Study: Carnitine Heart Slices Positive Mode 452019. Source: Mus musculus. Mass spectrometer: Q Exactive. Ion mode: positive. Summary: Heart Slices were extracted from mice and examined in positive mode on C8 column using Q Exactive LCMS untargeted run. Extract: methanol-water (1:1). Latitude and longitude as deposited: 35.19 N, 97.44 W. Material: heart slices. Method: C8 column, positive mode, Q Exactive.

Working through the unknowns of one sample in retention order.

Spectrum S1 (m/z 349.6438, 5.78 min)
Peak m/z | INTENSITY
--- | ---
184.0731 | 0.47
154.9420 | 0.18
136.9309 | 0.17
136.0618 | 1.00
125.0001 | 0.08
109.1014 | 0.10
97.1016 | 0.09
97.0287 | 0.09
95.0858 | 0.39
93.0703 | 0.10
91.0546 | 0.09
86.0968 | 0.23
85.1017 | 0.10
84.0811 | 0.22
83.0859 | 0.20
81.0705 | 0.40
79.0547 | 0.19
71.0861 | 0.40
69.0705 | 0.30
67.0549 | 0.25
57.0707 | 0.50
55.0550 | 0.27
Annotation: Fragments with one fitting formula: 109.1014 C8H13+, 97.1016 C7H13+, 97.0287 C5H5O2+, 95.0858 C7H11+, 93.0703 C7H9+, 91.0546 C7H7+, 86.0968 C5H12N+, 85.1017 C6H13+, 84.0811 C5H10N+, 83.0859 C6H11+, 81.0705 C6H9+, 79.0547 C6H7+, 71.0861 C5H11+, 69.0705 C5H9+, 67.0549 C5H7+, 57.0707 C4H9+, 55.0550 C4H7+. Possible markers: 84.0811 (lysine or pipecolate immonium). No formula scored well. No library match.

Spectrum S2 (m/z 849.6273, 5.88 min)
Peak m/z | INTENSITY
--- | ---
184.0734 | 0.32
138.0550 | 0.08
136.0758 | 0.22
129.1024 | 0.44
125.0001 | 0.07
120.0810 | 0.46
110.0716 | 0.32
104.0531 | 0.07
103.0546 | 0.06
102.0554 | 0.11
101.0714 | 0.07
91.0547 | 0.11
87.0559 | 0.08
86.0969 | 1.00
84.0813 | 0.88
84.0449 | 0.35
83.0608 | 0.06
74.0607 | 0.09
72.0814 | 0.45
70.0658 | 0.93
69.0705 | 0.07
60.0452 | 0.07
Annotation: Fragments with one fitting formula: 120.0810 C8H10N+, 110.0716 C5H8N3+, 103.0546 C8H7+, 102.0554 C4H8NO2+, 101.0714 C4H9N2O+, 91.0547 C7H7+, 87.0559 C3H7N2O+, 86.0969 C5H12N+, 84.0813 C5H10N+, 84.0449 C4H6NO+, 83.0608 C4H7N2+, 74.0607 C3H8NO+, 72.0814 C4H10N+, 70.0658 C4H8N+, 69.0705 C5H9+, 60.0452 C2H6NO+. Possible markers: 120.0810 (phenylalanine immonium), 110.0716 (histidine immonium), 84.0813 (lysine or pipecolate immonium). No formula scored well. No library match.

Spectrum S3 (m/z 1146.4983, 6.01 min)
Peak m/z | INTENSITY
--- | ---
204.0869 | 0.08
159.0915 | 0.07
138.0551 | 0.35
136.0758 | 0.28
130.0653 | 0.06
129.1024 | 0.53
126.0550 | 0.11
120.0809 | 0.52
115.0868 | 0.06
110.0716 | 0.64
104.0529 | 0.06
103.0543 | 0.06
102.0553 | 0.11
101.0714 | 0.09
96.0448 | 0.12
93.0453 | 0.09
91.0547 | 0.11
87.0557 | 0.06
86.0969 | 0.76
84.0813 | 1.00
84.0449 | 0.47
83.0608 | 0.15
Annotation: Fragments with one fitting formula: 159.0915 C10H11N2+, 130.0653 C9H8N+, 120.0809 C8H10N+, 115.0868 C5H11N2O+, 110.0716 C5H8N3+, 103.0543 C8H7+, 102.0553 C4H8NO2+, 101.0714 C4H9N2O+, 96.0448 C5H6NO+, 93.0453 C5H5N2+, 91.0547 C7H7+, 87.0557 C3H7N2O+, 86.0969 C5H12N+, 84.0813 C5H10N+, 84.0449 C4H6NO+, 83.0608 C4H7N2+. Possible markers: 120.0809 (phenylalanine immonium), 110.0716 (histidine immonium), 86.0969 (leucine or isoleucine immonium). No formula scored well. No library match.

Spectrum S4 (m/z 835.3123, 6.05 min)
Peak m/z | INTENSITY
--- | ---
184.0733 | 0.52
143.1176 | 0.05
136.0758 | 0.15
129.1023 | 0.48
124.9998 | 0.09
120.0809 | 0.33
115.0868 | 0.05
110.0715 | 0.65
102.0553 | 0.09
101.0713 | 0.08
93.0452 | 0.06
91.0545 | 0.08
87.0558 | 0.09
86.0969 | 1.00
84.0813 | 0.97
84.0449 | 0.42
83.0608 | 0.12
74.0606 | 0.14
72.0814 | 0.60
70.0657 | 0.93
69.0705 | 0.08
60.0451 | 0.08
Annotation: Fragments with one fitting formula: 120.0809 C8H10N+, 115.0868 C5H11N2O+, 110.0715 C5H8N3+, 102.0553 C4H8NO2+, 101.0713 C4H9N2O+, 93.0452 C5H5N2+, 91.0545 C7H7+, 87.0558 C3H7N2O+, 86.0969 C5H12N+, 84.0813 C5H10N+, 84.0449 C4H6NO+, 83.0608 C4H7N2+, 74.0606 C3H8NO+, 72.0814 C4H10N+, 70.0657 C4H8N+, 69.0705 C5H9+, 60.0451 C2H6NO+. Possible markers: 120.0809 (phenylalanine immonium), 110.0715 (histidine immonium), 84.0813 (lysine or pipecolate immonium). No formula scored well. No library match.

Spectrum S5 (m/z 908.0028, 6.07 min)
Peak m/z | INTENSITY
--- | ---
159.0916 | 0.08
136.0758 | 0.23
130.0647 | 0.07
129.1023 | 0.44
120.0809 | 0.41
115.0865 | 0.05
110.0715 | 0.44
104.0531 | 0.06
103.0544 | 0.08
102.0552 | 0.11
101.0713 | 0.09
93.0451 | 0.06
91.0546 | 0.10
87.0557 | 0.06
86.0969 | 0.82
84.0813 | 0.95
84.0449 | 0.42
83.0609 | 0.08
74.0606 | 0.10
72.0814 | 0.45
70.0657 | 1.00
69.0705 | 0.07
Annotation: Fragments with one fitting formula: 159.0916 C10H11N2+, 120.0809 C8H10N+, 115.0865 C5H11N2O+, 110.0715 C5H8N3+, 103.0544 C8H7+, 102.0552 C4H8NO2+, 101.0713 C4H9N2O+, 93.0451 C5H5N2+, 91.0546 C7H7+, 87.0557 C3H7N2O+, 86.0969 C5H12N+, 84.0813 C5H10N+, 84.0449 C4H6NO+, 83.0609 C4H7N2+, 74.0606 C3H8NO+, 72.0814 C4H10N+, 70.0657 C4H8N+, 69.0705 C5H9+. Possible markers: 120.0809 (phenylalanine immonium), 110.0715 (histidine immonium), 86.0969 (leucine or isoleucine immonium). No formula scored well. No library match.

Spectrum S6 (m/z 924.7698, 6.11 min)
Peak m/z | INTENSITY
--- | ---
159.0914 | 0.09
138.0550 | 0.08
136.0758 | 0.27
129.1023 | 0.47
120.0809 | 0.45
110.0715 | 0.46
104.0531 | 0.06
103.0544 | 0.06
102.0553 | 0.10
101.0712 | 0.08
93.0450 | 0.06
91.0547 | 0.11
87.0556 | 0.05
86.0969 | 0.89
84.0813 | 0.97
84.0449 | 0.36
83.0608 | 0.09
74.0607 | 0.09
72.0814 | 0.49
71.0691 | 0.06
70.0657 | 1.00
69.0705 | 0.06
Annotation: Fragments with one fitting formula: 159.0914 C10H11N2+, 120.0809 C8H10N+, 110.0715 C5H8N3+, 103.0544 C8H7+, 102.0553 C4H8NO2+, 101.0712 C4H9N2O+, 93.0450 C5H5N2+, 91.0547 C7H7+, 87.0556 C3H7N2O+, 86.0969 C5H12N+, 84.0813 C5H10N+, 84.0449 C4H6NO+, 83.0608 C4H7N2+, 74.0607 C3H8NO+, 72.0814 C4H10N+, 70.0657 C4H8N+, 69.0705 C5H9+. Possible markers: 120.0809 (phenylalanine immonium), 110.0715 (histidine immonium), 86.0969 (leucine or isoleucine immonium). No formula scored well. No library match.

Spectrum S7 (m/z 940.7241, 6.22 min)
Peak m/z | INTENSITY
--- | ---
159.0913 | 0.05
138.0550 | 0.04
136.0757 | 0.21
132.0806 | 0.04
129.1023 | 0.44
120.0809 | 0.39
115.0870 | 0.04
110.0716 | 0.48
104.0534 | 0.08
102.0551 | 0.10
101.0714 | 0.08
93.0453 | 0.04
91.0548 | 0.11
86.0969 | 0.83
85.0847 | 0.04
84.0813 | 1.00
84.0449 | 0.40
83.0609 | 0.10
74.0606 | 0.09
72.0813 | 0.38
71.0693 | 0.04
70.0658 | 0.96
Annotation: Fragments with one fitting formula: 120.0809 C8H10N+, 110.0716 C5H8N3+, 102.0551 C4H8NO2+, 101.0714 C4H9N2O+, 91.0548 C7H7+, 86.0969 C5H12N+, 84.0813 C5H10N+, 84.0449 C4H6NO+, 83.0609 C4H7N2+, 74.0606 C3H8NO+, 72.0813 C4H10N+, 70.0658 C4H8N+. Possible markers: 120.0809 (phenylalanine immonium), 110.0716 (histidine immonium), 86.0969 (leucine or isoleucine immonium). No formula scored well. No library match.

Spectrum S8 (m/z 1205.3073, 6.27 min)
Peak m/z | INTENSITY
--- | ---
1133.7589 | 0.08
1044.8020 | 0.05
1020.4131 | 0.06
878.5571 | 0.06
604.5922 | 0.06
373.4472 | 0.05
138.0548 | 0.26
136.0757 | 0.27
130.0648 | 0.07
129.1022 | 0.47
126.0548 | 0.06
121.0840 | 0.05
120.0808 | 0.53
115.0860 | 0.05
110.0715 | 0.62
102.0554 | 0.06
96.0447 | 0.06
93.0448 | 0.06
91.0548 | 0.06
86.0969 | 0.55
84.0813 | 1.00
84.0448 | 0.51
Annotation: Fragments with one fitting formula: 130.0648 C9H8N+, 120.0808 C8H10N+, 110.0715 C5H8N3+, 102.0554 C4H8NO2+, 96.0447 C5H6NO+, 93.0448 C5H5N2+, 91.0548 C7H7+, 86.0969 C5H12N+, 84.0813 C5H10N+, 84.0448 C4H6NO+. Possible markers: 120.0808 (phenylalanine immonium), 110.0715 (histidine immonium), 86.0969 (leucine or isoleucine immonium). No formula scored well. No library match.

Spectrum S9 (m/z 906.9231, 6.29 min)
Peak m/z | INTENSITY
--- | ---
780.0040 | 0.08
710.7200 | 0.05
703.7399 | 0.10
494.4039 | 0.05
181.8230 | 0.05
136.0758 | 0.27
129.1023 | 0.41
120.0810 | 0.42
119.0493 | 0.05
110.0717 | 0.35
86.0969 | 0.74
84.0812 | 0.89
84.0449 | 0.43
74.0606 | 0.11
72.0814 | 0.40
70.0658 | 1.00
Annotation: Fragments with one fitting formula: 120.0810 C8H10N+, 110.0717 C5H8N3+, 86.0969 C5H12N+, 84.0812 C5H10N+, 84.0449 C4H6NO+, 74.0606 C3H8NO+, 72.0814 C4H10N+, 70.0658 C4H8N+. Possible markers: 120.0810 (phenylalanine immonium), 110.0717 (histidine immonium), 86.0969 (leucine or isoleucine immonium). No formula scored well. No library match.
